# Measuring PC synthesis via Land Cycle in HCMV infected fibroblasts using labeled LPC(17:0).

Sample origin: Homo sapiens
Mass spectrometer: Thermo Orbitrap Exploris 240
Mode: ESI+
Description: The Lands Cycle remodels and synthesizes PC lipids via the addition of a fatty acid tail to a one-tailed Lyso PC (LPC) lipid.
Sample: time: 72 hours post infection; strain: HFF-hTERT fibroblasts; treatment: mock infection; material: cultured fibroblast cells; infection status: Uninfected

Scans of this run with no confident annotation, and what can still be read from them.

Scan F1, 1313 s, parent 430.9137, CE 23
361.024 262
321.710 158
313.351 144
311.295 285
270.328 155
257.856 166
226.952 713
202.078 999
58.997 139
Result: Likely inorganic or metal-containing ion. This scan alone may not settle the call.

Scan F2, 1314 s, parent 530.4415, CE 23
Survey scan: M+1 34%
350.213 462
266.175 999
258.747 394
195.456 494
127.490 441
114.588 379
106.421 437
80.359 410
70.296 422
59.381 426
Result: Tentative composition C30H60NO6+. Some main peaks are unassigned, so the spectrum may be mixed.

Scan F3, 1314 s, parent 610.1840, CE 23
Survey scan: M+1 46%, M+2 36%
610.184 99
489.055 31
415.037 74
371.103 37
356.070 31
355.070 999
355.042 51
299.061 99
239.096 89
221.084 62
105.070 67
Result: Likely siloxane background ion.

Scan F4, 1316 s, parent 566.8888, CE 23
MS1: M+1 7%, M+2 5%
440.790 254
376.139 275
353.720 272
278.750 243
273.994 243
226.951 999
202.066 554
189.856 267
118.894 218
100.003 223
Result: Likely inorganic or metal-containing ion.

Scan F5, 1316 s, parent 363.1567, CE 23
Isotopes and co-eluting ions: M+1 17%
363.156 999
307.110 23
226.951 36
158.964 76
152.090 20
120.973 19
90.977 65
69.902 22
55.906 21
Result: Tentative composition C21H24NaO4+. Another ion of the same compound would help confirm this.

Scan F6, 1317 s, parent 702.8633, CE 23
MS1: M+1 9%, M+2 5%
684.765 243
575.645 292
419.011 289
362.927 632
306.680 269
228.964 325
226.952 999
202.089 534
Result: Likely salt cluster ion: C10O10F15Na6+. This scan alone may not settle the call.

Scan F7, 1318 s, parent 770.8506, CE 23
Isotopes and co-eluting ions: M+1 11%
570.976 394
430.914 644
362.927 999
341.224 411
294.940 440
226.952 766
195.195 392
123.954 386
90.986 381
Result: Likely salt cluster ion: C11H7O18F6Na10+. This scan alone may not settle the call.

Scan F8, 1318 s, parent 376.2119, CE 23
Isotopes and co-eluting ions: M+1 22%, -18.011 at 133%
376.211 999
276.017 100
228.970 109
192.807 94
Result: Tentative composition C21H30NO5+. This scan alone may not settle the call.

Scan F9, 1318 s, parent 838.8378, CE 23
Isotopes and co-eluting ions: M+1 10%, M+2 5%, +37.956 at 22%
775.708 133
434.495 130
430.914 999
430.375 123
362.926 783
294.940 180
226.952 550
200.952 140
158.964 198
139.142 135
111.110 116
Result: Likely salt cluster ion: C12H12O24Na13+.

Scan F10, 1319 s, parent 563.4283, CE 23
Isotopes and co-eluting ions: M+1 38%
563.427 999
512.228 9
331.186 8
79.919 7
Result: Tentative composition C32H60NaO6+. This scan alone may not settle the call.

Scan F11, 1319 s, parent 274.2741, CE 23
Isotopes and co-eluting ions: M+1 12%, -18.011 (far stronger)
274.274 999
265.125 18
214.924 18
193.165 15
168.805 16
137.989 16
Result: Tentative composition C16H36NO2+.

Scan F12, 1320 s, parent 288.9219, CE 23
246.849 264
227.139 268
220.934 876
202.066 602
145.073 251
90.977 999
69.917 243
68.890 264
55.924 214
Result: Likely inorganic or metal-containing ion.

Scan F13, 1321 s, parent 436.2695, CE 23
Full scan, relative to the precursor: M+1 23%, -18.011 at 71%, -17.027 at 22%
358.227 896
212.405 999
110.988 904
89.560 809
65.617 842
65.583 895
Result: Tentative composition C24H38NO6+. Another ion of the same compound would help confirm this. Some main peaks are unassigned, so the spectrum may be mixed.

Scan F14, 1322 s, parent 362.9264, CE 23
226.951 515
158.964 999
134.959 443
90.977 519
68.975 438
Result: Likely inorganic or metal-containing ion. The spectrum may be mixed.

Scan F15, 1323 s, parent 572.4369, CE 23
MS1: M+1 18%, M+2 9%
349.120 380
229.217 538 C14H29O2+
169.143 454
133.086 999 C6H13O3+
89.060 758 C4H9O2+
Result: Tentatively CCCCCCCCCCOCCOCCOCCOCCOCCOCCOCCOCCOCCO or a related isomer (C28H58O10, [M+NH4]+). Likely class: Organooxygen compounds.
Ranked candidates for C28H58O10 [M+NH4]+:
CCCCCCCCCCOCCOCCOCCOCCOCCOCCOCCOCCOCCO (0.56)
CCCCCOCCOCCOCCOCCOCCOCCOCCOCCOCCOCCCCC (0.06)
not listed (0.38)

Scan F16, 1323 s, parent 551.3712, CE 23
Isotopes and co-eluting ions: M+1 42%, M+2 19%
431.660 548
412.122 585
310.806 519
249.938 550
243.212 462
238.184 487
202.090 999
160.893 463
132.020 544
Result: Tentative composition C30H56KO6+. Another ion of the same compound would help confirm this. Some main peaks are unassigned, so the spectrum may be mixed.

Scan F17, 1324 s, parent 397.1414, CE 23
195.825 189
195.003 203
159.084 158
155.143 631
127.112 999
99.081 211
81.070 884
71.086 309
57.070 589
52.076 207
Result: Candidate ion formulas, none certain: C20H30O2PS2+ (86% of fragment height). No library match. The spectrum may be mixed.

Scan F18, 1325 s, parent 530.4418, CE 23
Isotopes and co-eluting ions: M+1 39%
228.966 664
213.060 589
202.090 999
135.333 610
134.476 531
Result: Tentative composition C30H60NO6+. This scan alone may not settle the call. Some main peaks are unassigned, so the spectrum may be mixed.

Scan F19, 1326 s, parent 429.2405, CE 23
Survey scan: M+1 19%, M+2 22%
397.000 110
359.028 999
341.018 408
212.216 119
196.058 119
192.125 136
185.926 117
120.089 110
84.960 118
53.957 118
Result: Likely siloxane background ion. This scan alone may not settle the call.

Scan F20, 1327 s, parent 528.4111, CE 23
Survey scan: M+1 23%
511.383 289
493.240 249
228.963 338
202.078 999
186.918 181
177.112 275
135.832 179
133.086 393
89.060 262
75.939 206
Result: Likely formula C26H54O9 ([M+NH4]+, ion C26H58NO9+).

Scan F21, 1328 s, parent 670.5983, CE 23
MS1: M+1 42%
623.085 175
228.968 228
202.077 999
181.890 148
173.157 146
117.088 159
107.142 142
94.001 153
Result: Tentative composition C40H80NO6+. This scan alone may not settle the call. Some main peaks are unassigned, so the spectrum may be mixed.

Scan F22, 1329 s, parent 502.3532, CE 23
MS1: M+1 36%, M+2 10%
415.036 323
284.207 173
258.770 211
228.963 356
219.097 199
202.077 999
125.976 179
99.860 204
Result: Likely siloxane background ion. This scan alone may not settle the call.

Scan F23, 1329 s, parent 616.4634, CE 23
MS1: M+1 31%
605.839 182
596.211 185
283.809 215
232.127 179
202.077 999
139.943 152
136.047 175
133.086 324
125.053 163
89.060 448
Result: Ion formula C30H66NO11+; adduct and structure open. This scan alone may not settle the call.

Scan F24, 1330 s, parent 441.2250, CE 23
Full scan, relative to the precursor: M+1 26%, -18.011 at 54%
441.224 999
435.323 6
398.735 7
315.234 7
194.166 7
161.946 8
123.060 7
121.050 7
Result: Tentative composition C24H34NaO6+. This scan alone may not settle the call.

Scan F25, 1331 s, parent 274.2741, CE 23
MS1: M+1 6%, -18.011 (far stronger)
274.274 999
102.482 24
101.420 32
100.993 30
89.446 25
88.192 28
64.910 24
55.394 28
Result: Tentative composition C16H36NO2+. This scan alone may not settle the call.

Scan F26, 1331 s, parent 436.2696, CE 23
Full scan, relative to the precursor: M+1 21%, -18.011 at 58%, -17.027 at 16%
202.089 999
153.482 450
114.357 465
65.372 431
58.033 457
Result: Tentative composition C24H38NO6+. Another ion of the same compound would help confirm this. Some main peaks are unassigned, so the spectrum may be mixed.

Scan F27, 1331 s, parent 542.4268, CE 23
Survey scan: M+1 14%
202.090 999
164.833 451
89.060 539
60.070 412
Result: Ion formula C27H60NO9+; adduct and structure open. This scan alone may not settle the call. Some main peaks are unassigned, so the spectrum may be mixed.

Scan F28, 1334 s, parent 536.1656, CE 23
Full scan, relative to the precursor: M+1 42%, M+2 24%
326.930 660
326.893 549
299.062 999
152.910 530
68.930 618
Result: Likely siloxane background ion. This scan alone may not settle the call.

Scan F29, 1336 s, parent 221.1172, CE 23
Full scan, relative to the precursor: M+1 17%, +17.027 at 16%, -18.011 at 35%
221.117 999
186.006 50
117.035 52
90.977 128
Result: Tentative composition C13H17O3+. Possibly formed in the source.
